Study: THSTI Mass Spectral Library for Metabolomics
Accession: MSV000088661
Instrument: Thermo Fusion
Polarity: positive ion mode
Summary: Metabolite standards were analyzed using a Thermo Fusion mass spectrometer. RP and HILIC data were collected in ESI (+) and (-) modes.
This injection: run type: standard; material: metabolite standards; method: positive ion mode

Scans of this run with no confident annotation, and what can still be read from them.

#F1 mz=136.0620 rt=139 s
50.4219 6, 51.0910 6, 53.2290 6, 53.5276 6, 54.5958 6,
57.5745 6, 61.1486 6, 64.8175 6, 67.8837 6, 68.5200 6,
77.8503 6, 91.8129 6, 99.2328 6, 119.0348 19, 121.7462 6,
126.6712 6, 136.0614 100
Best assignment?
Ion formula C5H6N5+; adduct and structure open. This scan alone may not settle the call.

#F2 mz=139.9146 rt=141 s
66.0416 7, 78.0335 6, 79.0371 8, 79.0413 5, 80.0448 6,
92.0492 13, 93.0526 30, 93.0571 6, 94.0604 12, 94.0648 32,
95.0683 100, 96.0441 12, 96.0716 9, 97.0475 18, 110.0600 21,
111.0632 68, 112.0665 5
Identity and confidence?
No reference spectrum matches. No formula scored well.

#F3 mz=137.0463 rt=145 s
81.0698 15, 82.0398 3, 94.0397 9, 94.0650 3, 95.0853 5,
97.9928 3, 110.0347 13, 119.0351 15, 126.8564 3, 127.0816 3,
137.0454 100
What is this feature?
Tentatively Hypoxanthine, Oc1ncnc2nc[nH]c12 (C5H4N4O, [M+H]+). Class: Imidazopyrimidines. Estimated probability 0.67.
Assigned peaks: 82.0398 = C3H4N3+ loss of C2HNO | 94.0397 = C4H4N3+ loss of HNCO | 110.0347 = C4H4N3O+ loss of HCN | 119.0351 = C5H3N4+ loss of H2O | 137.0454 = precursor
Ranked candidates for C5H4N4O [M+H]+: Hypoxanthine, Oc1ncnc2nc[nH]c12 (0.67) | Allopurinol, Oc1ncnc2n[nH]cc12 (0.07) | none of these (0.26)

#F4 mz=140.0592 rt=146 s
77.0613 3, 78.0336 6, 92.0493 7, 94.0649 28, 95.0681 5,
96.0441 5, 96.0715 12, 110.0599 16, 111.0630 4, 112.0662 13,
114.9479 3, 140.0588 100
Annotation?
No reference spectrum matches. No formula scored well. Low-mass fragments fit 110.0599 C6H8NO+, 96.0441 C5H6NO+, 94.0649 C6H8N+, 92.0493 C6H6N+, 78.0336 C5H4N+.

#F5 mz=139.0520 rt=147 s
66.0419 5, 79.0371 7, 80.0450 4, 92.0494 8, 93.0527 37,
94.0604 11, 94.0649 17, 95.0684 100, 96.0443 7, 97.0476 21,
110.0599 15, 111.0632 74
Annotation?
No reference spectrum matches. No formula scored well. Low-mass fragments fit 96.0443 C5H6NO+, 92.0494 C6H6N+.

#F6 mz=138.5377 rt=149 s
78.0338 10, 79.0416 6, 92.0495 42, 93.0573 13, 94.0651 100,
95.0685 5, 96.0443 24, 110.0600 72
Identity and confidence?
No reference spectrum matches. No formula scored well.

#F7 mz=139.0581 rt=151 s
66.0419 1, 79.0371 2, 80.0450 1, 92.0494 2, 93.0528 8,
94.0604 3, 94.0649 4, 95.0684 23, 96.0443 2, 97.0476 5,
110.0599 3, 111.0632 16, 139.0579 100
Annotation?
Ion formula C7H8NO2+; adduct and structure open. The selected precursor is its M+1 isotope peak.

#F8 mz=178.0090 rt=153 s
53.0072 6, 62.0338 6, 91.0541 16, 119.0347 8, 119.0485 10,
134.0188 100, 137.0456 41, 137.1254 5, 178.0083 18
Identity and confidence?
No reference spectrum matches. No formula scored well. Losses from the precursor: CO2 to 134.0188.

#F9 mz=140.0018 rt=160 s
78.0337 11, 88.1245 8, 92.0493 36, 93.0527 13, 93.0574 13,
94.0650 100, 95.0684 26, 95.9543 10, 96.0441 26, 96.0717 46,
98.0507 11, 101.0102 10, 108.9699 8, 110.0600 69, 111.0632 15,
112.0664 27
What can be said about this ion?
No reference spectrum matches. No formula scored well. Low-mass fragments fit 78.0337 C5H4N+.

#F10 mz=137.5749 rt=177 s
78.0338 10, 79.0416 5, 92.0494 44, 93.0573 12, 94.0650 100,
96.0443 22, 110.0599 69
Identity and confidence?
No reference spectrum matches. No formula scored well.

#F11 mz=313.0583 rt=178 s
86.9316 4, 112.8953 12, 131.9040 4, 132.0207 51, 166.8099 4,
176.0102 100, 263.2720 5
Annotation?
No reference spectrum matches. Ranked ion formulas (unconfirmed): C13H14ClN2O5+, score 0.09.

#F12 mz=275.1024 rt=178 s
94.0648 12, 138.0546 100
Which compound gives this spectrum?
Possibly a dimer of the ion at 138.0546. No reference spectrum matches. Ranked ion formulas (unconfirmed): C14H15N2O4+, score 0.86. The first would be C14H14N2O4 as [M+H]+. Under C14H15N2O4+: fragment formulas: 138.0546 C7H8NO2+, 94.0648 C6H8N+.

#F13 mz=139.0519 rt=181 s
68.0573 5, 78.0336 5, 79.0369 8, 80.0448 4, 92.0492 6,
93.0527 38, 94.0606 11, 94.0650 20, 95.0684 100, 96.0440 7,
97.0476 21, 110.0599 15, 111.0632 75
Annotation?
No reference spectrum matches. No formula scored well. Low-mass fragments fit 92.0492 C6H6N+, 78.0336 C5H4N+.

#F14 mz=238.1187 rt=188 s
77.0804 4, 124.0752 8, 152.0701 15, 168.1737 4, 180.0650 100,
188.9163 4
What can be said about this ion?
Best ion formula, uncertain: C11H16N3O3+. Estimated probability 0.60.
Assigned peaks: 124.0752 = C7H10NO+ | 152.0701 = C8H10NO2+ loss of C3H6N2O | 180.0650 = C9H10NO3+ loss of C2H6N2

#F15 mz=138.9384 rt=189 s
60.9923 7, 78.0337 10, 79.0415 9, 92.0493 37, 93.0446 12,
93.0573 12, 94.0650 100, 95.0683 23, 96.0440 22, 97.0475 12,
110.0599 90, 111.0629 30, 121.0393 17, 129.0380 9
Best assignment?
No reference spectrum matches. No formula scored well.

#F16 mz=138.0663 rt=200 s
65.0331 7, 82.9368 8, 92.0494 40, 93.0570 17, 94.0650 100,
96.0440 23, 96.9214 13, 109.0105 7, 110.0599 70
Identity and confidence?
Ion formula C6H8N3O+; adduct and structure open.
